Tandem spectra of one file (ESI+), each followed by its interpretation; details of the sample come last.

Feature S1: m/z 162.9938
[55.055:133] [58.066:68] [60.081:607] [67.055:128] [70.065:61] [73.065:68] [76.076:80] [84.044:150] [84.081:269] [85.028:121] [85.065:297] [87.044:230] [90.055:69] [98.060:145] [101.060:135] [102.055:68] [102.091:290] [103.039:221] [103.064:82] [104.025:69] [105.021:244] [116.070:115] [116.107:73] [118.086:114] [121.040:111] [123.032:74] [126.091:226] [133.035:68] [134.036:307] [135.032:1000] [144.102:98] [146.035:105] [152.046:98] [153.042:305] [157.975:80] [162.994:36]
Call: Low-mass fragments fit 85.028 C4H5O2+. No confident formula. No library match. Eluted at 0.3 min.

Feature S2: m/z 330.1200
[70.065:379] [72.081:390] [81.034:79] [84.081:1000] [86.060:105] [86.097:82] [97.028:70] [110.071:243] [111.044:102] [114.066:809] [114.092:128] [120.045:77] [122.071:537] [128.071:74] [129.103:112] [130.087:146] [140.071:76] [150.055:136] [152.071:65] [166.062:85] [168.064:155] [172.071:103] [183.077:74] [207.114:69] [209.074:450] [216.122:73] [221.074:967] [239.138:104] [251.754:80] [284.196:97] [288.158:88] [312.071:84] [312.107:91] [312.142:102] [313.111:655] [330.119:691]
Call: Low-mass fragments fit 172.071 C6H10N3O3+, 152.071 C8H10NO2+, 140.071 C7H10NO2+, 130.087 C6H12NO2+, 129.103 C6H13N2O+, 128.071 C6H10NO2+, 122.071 C6H8N3+, 114.092 C6H12NO+, 114.066 C4H8N3O+, 111.044 C6H7O2+, 110.071 C5H8N3+, 97.028 C5H5O2+, 86.097 C5H12N+, 86.060 C4H8NO+, 84.081 C5H10N+, 81.034 C5H5O+, 72.081 C4H10N+, 70.065 C4H8N+. Commonly read as 110.071 (histidine immonium), 84.081 (lysine or pipecolate immonium), 70.065 (proline immonium), though other structures fit. No confident formula. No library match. Eluted at 0.3 min.

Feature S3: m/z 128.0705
[55.055:89](C4H7+ loss of C2H3NO2) [55.935:841] [56.965:46] [68.097:38] [70.066:53](C4H8N+ loss of C2H2O2) [70.958:71] [72.081:39] [76.975:44] [82.065:1000](C5H8N+ loss of CH2O2) [83.049:52](C5H7O+ loss of CH3NO) [84.044:45](C4H6NO+ loss of C2H4O) [84.081:245](C5H10N+ loss of CO2) [86.992:43] [88.968:363] [95.975:40] [100.025:91] [100.076:218](C5H10NO+ loss of CO) [105.004:87] [110.060:202](C6H8NO+ loss of H2O) [111.045:58] [118.034:67] [128.070:707](C6H10NO2+ (precursor))
Call: Ion formula C6H10NO2+; adduct and structure open. This scan alone may not settle the call. Eluted at 0.6 min.

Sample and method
Source: Mus musculus
Acquired on: Q Exactive
Study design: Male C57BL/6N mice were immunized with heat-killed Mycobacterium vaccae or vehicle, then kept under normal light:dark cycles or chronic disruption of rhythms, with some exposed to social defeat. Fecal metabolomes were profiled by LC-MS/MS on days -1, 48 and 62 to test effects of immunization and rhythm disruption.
Setting: normal light:dark cycle
Latitude and longitude as deposited: 40.10 N, 107.25 W
Method: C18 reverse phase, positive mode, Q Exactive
Strain: C57BL/6N
Material: feces
Treatment: vehicle (borate-buffered saline)
Social defeat: SD
Time: day -1
Project: ONR Primary - Stool
